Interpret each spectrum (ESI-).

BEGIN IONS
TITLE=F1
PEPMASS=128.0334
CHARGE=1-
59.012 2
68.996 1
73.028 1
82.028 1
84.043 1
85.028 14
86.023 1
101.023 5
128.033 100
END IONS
Losses from the precursor: HCN to 101.023, HNCO to 85.028. No formula scored well. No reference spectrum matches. tR 3.2 min. Collision energy 30.

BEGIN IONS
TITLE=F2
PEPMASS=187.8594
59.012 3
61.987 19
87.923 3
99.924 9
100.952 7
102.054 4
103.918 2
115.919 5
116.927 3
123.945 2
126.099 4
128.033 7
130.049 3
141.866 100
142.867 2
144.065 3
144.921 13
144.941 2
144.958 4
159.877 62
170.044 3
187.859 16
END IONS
Reads as inorganic or metal-containing ion. (p = 0.80). tR 3.2 min. Collision energy 30.

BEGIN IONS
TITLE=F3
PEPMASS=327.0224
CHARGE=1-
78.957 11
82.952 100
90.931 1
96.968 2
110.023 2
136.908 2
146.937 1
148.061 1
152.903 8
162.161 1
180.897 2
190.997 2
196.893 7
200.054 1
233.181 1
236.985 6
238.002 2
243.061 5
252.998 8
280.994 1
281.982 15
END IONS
Reads as inorganic or metal-containing ion. (p = 0.80). tR 3.2 min. Collision energy 30.

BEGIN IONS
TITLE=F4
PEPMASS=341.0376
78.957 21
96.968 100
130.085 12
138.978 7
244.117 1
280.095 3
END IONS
C9H14N2O10P-; most likely C9H15N2O10P as [M-H]-. No structure assigned. Much of the strong signal is not assigned to this ion. tR 3.2 min. Collision energy 30.

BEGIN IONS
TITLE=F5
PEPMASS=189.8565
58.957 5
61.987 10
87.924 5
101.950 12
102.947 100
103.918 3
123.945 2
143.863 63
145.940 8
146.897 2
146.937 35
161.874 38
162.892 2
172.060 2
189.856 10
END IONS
Reads as inorganic or metal-containing ion. (p = 0.80). tR 3.2 min. Collision energy 30.

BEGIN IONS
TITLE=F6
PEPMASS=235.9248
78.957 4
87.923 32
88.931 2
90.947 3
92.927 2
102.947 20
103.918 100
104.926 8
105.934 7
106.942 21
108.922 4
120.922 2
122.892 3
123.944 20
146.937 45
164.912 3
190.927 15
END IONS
Reads as inorganic or metal-containing ion. (p = 0.80). tR 3.2 min. Collision energy 30.

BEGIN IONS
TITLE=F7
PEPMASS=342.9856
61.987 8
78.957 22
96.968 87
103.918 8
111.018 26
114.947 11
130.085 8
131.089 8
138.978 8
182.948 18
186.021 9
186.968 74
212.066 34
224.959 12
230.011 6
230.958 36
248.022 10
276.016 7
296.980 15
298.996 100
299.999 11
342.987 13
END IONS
Reads as inorganic or metal-containing ion. (p = 0.80). tR 3.2 min. Collision energy 30.

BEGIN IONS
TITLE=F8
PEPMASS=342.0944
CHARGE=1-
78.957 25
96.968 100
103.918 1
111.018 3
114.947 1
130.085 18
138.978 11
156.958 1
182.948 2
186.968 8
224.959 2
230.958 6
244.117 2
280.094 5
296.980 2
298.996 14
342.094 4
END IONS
C11H21NO9P-; most likely C11H22NO9P as [M-H]-. No structure assigned. Much of the strong signal is not assigned to this ion. tR 3.3 min. Collision energy 30.

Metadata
Sample origin: Homo sapiens
Time: 72 h pyruvate deprivation
Genotype: SIRT3 knockdown (shSIRT3)
Treatment: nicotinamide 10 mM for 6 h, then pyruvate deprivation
Method: negative mode, HSS T3 reversed phase
Strain: RKO
Material: colorectal cancer cells
Data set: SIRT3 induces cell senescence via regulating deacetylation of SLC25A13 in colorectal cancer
